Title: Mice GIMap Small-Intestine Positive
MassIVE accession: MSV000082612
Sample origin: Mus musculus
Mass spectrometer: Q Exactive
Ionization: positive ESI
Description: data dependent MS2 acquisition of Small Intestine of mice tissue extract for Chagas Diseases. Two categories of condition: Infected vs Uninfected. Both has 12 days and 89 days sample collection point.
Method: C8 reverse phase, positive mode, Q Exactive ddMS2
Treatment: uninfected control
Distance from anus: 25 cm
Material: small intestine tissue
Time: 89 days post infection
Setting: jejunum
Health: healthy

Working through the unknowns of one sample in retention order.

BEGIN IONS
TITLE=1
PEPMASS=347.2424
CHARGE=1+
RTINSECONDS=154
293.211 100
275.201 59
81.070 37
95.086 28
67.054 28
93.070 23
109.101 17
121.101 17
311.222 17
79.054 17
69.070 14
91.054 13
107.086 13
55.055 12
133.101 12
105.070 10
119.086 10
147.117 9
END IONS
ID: C18H35O6+; most likely C18H34O6 as [M+H]+. No structure assigned. Estimated probability 0.99.
Fragment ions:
311.222: C18H31O4+ (loss of 2 H2O)
293.211: C18H29O3+ (loss of 3 H2O)
275.201: C18H27O2+ (loss of H8O4)
147.117: C11H15+
133.101: C10H13+
121.101: C9H13+
119.086: C9H11+
109.101: C8H13+
107.086: C8H11+
105.070: C8H9+
95.086: C7H11+
93.070: C7H9+
91.054: C7H7+
81.070: C6H9+
79.054: C6H7+
69.070: C5H9+
67.054: C5H7+
55.055: C4H7+
Candidates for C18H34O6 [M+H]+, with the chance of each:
Phloionic acid, O=C(O)CCCCCCCC(O)C(O)CCCCCCCC(=O)O (0.30)
other (0.70)

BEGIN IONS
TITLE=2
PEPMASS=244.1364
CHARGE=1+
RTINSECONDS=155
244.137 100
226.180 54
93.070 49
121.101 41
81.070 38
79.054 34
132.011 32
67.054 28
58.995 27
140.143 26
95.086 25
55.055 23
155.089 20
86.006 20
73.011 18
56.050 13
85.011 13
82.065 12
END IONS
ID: C12H22NO2S+; most likely C12H21NO2S as [M+H]+. No structure assigned. Estimated probability 0.82.
Fragment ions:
244.137: C12H22NO2S+ precursor
155.089: C9H15S+ (loss of C3H7NO2)
140.143: C9H18N+ (loss of C3H4O2S)
132.011: C4H6NO2S+ (loss of C8H16)
121.101: C9H13+ (loss of C3H9NO2S)
95.086: C7H11+ (loss of C5H11NO2S)
93.070: C7H9+ (loss of C5H13NO2S)
86.006: C3H4NS+ (loss of C9H18O2)
85.011: C4H5S+ (loss of C8H17NO2)
82.065: C5H8N+ (loss of C7H14O2S)
81.070: C6H9+ (loss of C6H13NO2S)
79.054: C6H7+ (loss of C6H15NO2S)
73.011: C3H5S+ (loss of C9H17NO2)
67.054: C5H7+ (loss of C7H15NO2S)
58.995: C2H3S+ (loss of C10H19NO2)
56.050: C3H6N+ (loss of C9H16O2S)
55.055: C4H7+ (loss of C8H15NO2S)
Candidates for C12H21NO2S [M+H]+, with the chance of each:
CCCCCC=CCC1NC(C(=O)O)CS1 (in silico) (0.18)
other (0.82)

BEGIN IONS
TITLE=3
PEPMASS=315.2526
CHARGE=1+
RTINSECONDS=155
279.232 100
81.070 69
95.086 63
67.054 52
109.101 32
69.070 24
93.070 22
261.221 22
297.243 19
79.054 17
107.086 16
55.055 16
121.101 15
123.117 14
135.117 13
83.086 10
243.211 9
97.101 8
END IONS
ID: A weak lead: FA 18:1;O2, C18H34O4, [M+H]+. Estimated probability 0.54.
Fragment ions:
297.243: C18H33O3+ (loss of H2O)
279.232: C18H31O2+ (loss of 2 H2O)
261.221: C18H29O+ (loss of 3 H2O)
243.211: C18H27+ (loss of H8O4)
135.117: C10H15+ (loss of C8H20O4)
123.117: C9H15+ (loss of C9H20O4)
121.101: C9H13+ (loss of C9H22O4)
109.101: C8H13+
107.086: C8H11+
97.101: C7H13+
95.086: C7H11+
93.070: C7H9+
83.086: C6H11+
81.070: C6H9+
79.054: C6H7+
69.070: C5H9+
67.054: C5H7+
55.055: C4H7+

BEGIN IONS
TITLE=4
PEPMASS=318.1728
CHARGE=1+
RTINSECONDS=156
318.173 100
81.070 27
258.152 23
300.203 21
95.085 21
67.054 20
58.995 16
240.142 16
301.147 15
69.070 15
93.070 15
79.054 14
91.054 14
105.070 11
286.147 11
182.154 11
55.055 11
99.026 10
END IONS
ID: C15H28NO4S+; most likely C15H27NO4S as [M+H]+. No structure assigned. A better scan would help confirm this. Estimated probability 0.79.
Fragment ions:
318.173: C15H28NO4S+ precursor
301.147: C15H25O4S+ (loss of NH3)
286.147: C14H24NO3S+ (loss of CH4O)
258.152: C13H24NO2S+ (loss of C2H4O2)
240.142: C13H22NOS+ (loss of C2H6O3)
182.154: C11H20NO+ (loss of C4H8O3S)
105.070: C8H9+
99.026: C5H7S+
95.085: C7H11+
93.070: C7H9+
91.054: C7H7+
81.070: C6H9+
79.054: C6H7+
69.070: C5H9+
67.054: C5H7+
58.995: C2H3S+
55.055: C4H7+
Candidates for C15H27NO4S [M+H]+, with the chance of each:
COC(=O)CCCCCCCCCC1NC(C(=O)O)CS1 (in silico) (0.15)
O=C(O)CCCCCCCCCCC1NC(C(=O)O)CS1 (in silico) (0.03)
other (0.82)

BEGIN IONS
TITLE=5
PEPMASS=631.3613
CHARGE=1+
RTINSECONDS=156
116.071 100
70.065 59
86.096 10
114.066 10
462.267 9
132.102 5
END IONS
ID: Fragments with one fitting formula: 116.071 C5H10NO2+, 114.066 C4H8N3O+, 86.096 C5H12N+, 70.065 C4H8N+. No formula scored well. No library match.

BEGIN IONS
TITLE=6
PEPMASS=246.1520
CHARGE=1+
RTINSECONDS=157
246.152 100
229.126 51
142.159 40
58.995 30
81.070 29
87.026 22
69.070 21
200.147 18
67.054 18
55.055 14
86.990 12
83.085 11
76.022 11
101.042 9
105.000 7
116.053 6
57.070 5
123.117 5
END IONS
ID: Likely 2-octyl-1,3-thiazolidine-4-carboxylic acid, CCCCCCCCC1NC(C(=O)O)CS1 (C12H23NO2S, [M+H]+). Likely class: Carboxylic acids and derivatives. Estimated probability 0.70.
Fragment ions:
246.152: C12H24NO2S+ precursor
229.126: C12H21O2S+ (loss of NH3)
200.147: C11H22NS+ (loss of CH2O2)
142.159: C9H20N+ (loss of C3H4O2S)
123.117: C9H15+ (loss of C3H9NO2S)
116.053: C5H10NS+ (loss of C7H14O2)
105.000: C3H5O2S+ (loss of C9H19N)
101.042: C5H9S+ (loss of C7H15NO2)
87.026: C4H7S+ (loss of C8H17NO2)
86.990: C3H3OS+ (loss of C9H21NO)
83.085: C6H11+ (loss of C6H13NO2S)
81.070: C6H9+ (loss of C6H15NO2S)
76.022: C2H6NS+ (loss of C10H18O2)
69.070: C5H9+ (loss of C7H15NO2S)
67.054: C5H7+ (loss of C7H17NO2S)
58.995: C2H3S+ (loss of C10H21NO2)
57.070: C4H9+ (piece *CCCC)
55.055: C4H7+ (loss of C8H17NO2S)
Candidates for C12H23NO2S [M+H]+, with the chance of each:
2-octyl-1,3-thiazolidine-4-carboxylic acid, CCCCCCCCC1NC(C(=O)O)CS1 (0.70)
other (0.30)

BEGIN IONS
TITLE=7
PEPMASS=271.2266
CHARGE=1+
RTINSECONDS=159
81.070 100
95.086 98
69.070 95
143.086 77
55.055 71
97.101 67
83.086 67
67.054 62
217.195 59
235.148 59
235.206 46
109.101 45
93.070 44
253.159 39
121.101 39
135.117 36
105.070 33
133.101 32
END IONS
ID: The ion is C16H31O3+. Likely class: Fatty Acyls. Estimated probability 1.00.
Fragment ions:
235.206: C16H27O+ (loss of 2 H2O)
217.195: C16H25+ (loss of 3 H2O)
135.117: C10H15+ (loss of C6H16O3)
133.101: C10H13+ (loss of C6H18O3)
121.101: C9H13+ (loss of C7H18O3)
109.101: C8H13+ (loss of C8H18O3)
105.070: C8H9+ (loss of C8H22O3)
97.101: C7H13+ (loss of C9H18O3)
95.086: C7H11+ (loss of C9H20O3)
93.070: C7H9+ (loss of C9H22O3)
83.086: C6H11+ (loss of C10H20O3)
81.070: C6H9+ (loss of C10H22O3)
69.070: C5H9+
67.054: C5H7+
55.055: C4H7+

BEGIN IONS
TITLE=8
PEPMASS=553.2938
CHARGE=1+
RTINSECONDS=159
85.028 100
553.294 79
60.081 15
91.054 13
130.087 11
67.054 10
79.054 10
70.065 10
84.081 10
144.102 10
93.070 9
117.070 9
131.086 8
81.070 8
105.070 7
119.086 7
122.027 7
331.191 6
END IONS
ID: Formula candidates: C28H45N2O7S+ (score 0.51, explains 100%). Assuming C28H45N2O7S+: peaks explained: 331.191 C20H27O4+, 144.102 C7H14NO2+, 131.086 C10H11+, 130.087 C6H12NO2+, 122.027 C3H8NO2S+, 119.086 C9H11+, 117.070 C9H9+, 105.070 C8H9+, 93.070 C7H9+, 91.054 C7H7+, 85.028 C4H5O2+, 84.081 C5H10N+, 81.070 C6H9+, 79.054 C6H7+, 70.065 C4H8N+, 67.054 C5H7+, 60.081 C3H10N+. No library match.
